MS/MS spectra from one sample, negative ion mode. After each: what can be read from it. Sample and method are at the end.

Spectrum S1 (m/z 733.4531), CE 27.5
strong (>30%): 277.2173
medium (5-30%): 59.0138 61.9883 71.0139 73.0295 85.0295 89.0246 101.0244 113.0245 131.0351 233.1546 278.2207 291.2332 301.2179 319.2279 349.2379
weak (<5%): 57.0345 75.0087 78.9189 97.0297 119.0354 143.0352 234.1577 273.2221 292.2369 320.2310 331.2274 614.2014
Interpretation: Low-mass fragments fit 131.0351 C5H7O4-, 113.0245 C5H5O3-, 101.0244 C4H5O3-, 89.0246 C3H5O3-, 85.0295 C4H5O2-, 73.0295 C3H5O2-, 71.0139 C3H3O2-, 59.0138 C2H3O2-. Commonly read as 113.0245 (hexuronic acid or hexose fragment), though other structures fit.

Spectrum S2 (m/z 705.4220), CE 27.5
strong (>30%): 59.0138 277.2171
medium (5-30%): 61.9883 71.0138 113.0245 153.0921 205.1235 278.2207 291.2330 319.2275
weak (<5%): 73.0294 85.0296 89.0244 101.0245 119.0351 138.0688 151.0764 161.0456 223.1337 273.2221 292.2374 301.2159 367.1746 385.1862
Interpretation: Low-mass fragments fit 113.0245 C5H5O3-, 71.0138 C3H3O2-, 59.0138 C2H3O2-.

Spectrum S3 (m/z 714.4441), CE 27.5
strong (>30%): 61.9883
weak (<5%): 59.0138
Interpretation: Best ion formula, uncertain: C37H64NO12-.

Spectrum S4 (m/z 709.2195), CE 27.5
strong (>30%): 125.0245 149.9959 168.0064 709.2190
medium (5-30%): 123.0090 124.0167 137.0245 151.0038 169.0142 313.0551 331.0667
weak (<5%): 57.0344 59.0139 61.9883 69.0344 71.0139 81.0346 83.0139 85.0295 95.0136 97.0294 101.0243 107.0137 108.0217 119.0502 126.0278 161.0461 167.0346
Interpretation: Low-mass fragments fit 125.0245 C6H5O3-, 97.0294 C5H5O2-, 71.0139 C3H3O2-, 59.0139 C2H3O2-.

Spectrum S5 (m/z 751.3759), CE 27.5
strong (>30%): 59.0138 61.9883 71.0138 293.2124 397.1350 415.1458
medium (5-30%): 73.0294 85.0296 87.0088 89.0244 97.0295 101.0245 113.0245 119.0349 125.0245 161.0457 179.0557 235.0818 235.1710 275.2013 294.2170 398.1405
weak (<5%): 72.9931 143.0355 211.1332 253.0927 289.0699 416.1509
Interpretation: Low-mass fragments fit 161.0457 C6H9O5-, 125.0245 C6H5O3-, 113.0245 C5H5O3-, 101.0245 C4H5O3-, 97.0295 C5H5O2-, 89.0244 C3H5O3-, 87.0088 C3H3O3-, 85.0296 C4H5O2-, 73.0294 C3H5O2-, 71.0138 C3H3O2-, 59.0138 C2H3O2-. Commonly read as 89.0244 (lactate), though other structures fit. Candidate ion formulas, none certain: C48H51N2O6- (93% of fragment height).

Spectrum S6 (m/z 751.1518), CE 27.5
strong (>30%): 125.0245 [C6H5O3-] 161.0244 [C9H5O3-] 165.0194 [C8H5O4-] 177.0194 [C9H5O4-] 243.0297 [C13H7O5-] 327.0506 463.0811 599.1045 [C28H23O15-]
medium (5-30%): 109.0296 [C6H5O2-] 123.0450 [C7H7O2-] 149.0245 [C8H5O3-] 151.0399 [C8H7O3-] 163.0040 176.0114 199.0405 [C12H7O3-] 255.0298 269.0447 271.0247 283.0249 300.0275 [C15H8O7-•] 301.0354 [C15H9O7-] 345.0602 445.0533 464.0741 600.1109 615.1141 [C32H23O13-] 625.1205 [C30H25O15-] 751.1480 [precursor]
Interpretation: Best ion formula, uncertain: C36H31O18-.

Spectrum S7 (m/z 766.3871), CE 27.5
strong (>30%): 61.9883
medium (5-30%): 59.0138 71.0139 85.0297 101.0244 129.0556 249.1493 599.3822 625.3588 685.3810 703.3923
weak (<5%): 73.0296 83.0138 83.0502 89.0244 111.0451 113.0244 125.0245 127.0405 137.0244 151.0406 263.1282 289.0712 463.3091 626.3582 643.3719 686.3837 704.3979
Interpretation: Low-mass fragments fit 129.0556 C6H9O3-, 101.0244 C4H5O3-, 85.0297 C4H5O2-, 71.0139 C3H3O2-, 59.0138 C2H3O2-.

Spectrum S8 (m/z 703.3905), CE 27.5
strong (>30%): 59.0139 [C2H3O2-] 61.9884 599.3809 [C32H55O10-] 625.3592 [C33H53O11- loss of C2H6O3]
medium (5-30%): 71.0139 [C3H3O2-] 73.0296 [C3H5O2-] 83.0503 [C5H7O-] 85.0296 [C4H5O2-] 89.0244 [C3H5O3-] 101.0246 [C4H5O3-] 111.0452 [C6H7O2-] 113.0246 [C5H5O3-] 127.0402 [C6H7O3-] 129.0560 [C6H9O3-] 513.3065 600.3861 626.3635 685.3812 [C35H57O13- loss of H2O] 703.4000 [precursor]
weak (<5%): 83.0139 [C4H3O2-] 88.9882 [C2HO4-] 119.0352 141.0926 161.0452 437.3282 [C26H45O5-] 573.3332 643.3680 686.3859
Interpretation: Best ion formula, uncertain: C35H59O14-.

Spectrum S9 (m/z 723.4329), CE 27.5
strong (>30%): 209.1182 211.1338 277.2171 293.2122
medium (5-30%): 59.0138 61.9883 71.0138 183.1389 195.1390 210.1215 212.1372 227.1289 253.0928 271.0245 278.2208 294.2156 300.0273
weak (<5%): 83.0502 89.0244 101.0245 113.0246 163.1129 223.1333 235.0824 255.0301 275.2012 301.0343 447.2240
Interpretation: Low-mass fragments fit 71.0138 C3H3O2-, 59.0138 C2H3O2-.

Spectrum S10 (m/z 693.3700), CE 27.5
strong (>30%): 295.2279 [C18H31O3-]
medium (5-30%): 59.0139 [C2H3O2-] 61.9883 71.0139 [C3H3O2-] 89.0246 [C3H5O3-] 101.0246 [C4H5O3-] 113.0246 [C5H5O3-] 195.1391 [C12H19O2-] 277.2174 [C18H29O2-] 296.2314 397.1353 [C15H25O12-] 415.1460 [C15H27O13-]
weak (<5%): 85.0296 87.0087 119.0351 125.0247 161.0458 179.0562 235.0819
Interpretation: Best ion formula, uncertain: C33H57O15-.

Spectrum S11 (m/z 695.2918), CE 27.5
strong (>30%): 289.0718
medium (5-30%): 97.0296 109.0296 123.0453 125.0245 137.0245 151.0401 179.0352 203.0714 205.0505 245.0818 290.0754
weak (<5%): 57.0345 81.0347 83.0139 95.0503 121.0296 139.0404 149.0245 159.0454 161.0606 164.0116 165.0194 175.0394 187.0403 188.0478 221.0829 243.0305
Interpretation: Low-mass fragments fit 151.0401 C8H7O3-, 137.0245 C7H5O3-, 125.0245 C6H5O3-, 123.0453 C7H7O2-, 109.0296 C6H5O2-, 97.0296 C5H5O2-.

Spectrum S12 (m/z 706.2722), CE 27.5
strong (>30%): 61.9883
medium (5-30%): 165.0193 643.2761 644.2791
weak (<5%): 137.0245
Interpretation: Low-mass fragments fit 165.0193 C8H5O4-. Candidate ion formulas, none certain: C34H44NO15- (92% of fragment height).

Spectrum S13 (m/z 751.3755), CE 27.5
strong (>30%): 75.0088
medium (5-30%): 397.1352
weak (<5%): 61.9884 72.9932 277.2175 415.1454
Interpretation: Low-mass fragments fit 75.0088 C2H3O3-. Candidate ion formulas, none certain: C48H51N2O6- (92% of fragment height).

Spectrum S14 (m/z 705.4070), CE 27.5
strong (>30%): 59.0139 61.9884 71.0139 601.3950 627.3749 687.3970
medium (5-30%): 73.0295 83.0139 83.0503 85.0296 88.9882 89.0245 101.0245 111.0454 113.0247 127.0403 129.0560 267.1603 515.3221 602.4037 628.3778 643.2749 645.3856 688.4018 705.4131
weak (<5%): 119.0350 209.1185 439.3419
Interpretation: Neutral losses: H2O to 687.3970. Low-mass fragments fit 129.0560 C6H9O3-, 127.0403 C6H7O3-, 113.0247 C5H5O3-, 111.0454 C6H7O2-, 101.0245 C4H5O3-, 89.0245 C3H5O3-, 85.0296 C4H5O2-, 83.0503 C5H7O-, 83.0139 C4H3O2-, 73.0295 C3H5O2-, 71.0139 C3H3O2-, 59.0139 C2H3O2-.

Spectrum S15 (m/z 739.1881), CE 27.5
strong (>30%): 125.0246 [C6H5O3-] 269.0455 [C15H9O5-] 289.0719 [C15H13O6-] 407.0771 [C22H15O8-] 739.1877 [precursor]
medium (5-30%): 57.0345 [C3H5O-] 109.0296 [C6H5O2-] 123.0453 [C7H7O2-] 137.0245 [C7H5O3-] 151.0400 [C8H7O3-] 159.0455 [C10H7O2-] 161.0246 [C9H5O3-] 175.0403 [C10H7O3-] 187.0401 [C11H7O3-] 205.0511 [C11H9O4-] 225.0554 [C14H9O3-] 245.0456 [C13H9O5-] 245.0820 [C14H13O4-] 255.0296 270.0495 281.0453 [C16H9O5-] 425.0886 [C22H17O9-] 433.0941 [C24H17O8-] 449.1087 451.1026 541.1132 559.1247 [C30H23O11-] 587.1415 [C28H27O14-]
Interpretation: Tentatively OCC1OC(OC2Cc3c(O)cc(O)c(C4c5c(O)cc(O)cc5OC(c5ccc(O)c(O)c5)C4O)c3OC2c2ccc(O)c(O)c2)C(O)C(O)C1O or a related isomer (C36H36O17, [M-H]-). Class: Flavonoids.

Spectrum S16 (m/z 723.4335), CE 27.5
strong (>30%): 277.2173 [C18H29O2-] 385.1869 [C19H29O8-]
medium (5-30%): 59.0139 [C2H3O2-] 61.9883 71.0138 [C3H3O2-] 85.0296 [C4H5O2-] 89.0243 [C3H5O3-] 101.0244 [C4H5O3-] 113.0246 [C5H5O3-] 139.0767 [C8H11O2-] 151.0761 [C9H11O2-] 209.1178 211.1333 227.1290 [C12H19O4-] 241.1443 [C13H21O4-] 278.2211 403.1971
weak (<5%): 73.0295 143.0352 161.0458 179.1080 193.1231 199.1342 [C11H19O3-] 207.1021 223.1337 [C13H19O3-] 253.0927 386.1886 404.2008
Interpretation: Best ion formula, uncertain: C39H63O12-.

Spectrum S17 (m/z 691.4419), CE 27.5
strong (>30%): 59.0138 [C2H3O2-]
medium (5-30%): 61.9883 277.2172 [C18H29O2-]
weak (<5%): 78.9593 152.9955 209.1182 227.2018 278.2210 291.2329 455.1672
Interpretation: Best ion formula, uncertain: C39H63O10-.

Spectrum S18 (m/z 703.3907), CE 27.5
strong (>30%): 59.0138 [C2H3O2-] 61.9883 599.3796 625.3591 [C33H53O11- loss of C2H6O3]
medium (5-30%): 71.0138 [C3H3O2-] 83.0502 [C5H7O-] 85.0296 [C4H5O2-] 89.0244 [C3H5O3-] 101.0244 [C4H5O3-] 111.0452 [C6H7O2-] 113.0246 [C5H5O3-] 127.0401 [C6H7O3-] 129.0558 [C6H9O3-] 265.1443 [C15H21O4-] 600.3820 626.3629 643.3702 [C33H55O12- loss of C2H4O2] 685.3810 [C35H57O13- loss of H2O] 686.3832 703.3956 [precursor]
weak (<5%): 72.9931 73.0295 88.9882 119.0350 [C4H7O4-] 141.0922 152.0475 513.3116 573.3296
Interpretation: Best ion formula, uncertain: C35H59O14-.

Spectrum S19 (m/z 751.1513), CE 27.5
strong (>30%): 137.0243 [C7H5O3-] 163.0037 269.0450 283.0250 419.0771 [C23H15O8-] 421.0926 447.0710 463.0668 [C24H15O10-] 464.0719 465.0823 615.1136
medium (5-30%): 75.0087 [C2H3O3-] 109.0296 [C6H5O2-] 125.0245 [C6H5O3-] 135.0302 [C4H7O5-] 161.0245 [C9H5O3-] 165.0194 [C8H5O4-] 243.0291 267.0301 270.0531 [C15H10O5-•] 281.0471 [C16H9O5-] 289.0717 [C15H13O6-] 295.0247 297.0405 [C16H9O6-] 313.0354 [C16H9O7-] 325.0348 445.0567 [C24H13O9-] 616.1173
Interpretation: Best ion formula, uncertain: C36H31O18-.

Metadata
Source given for the study: Laurus nobilis
MS platform: Q Exactive
Dataset: Reference metabolome of Laurus nobilis, several tissues, redundant spectra removed
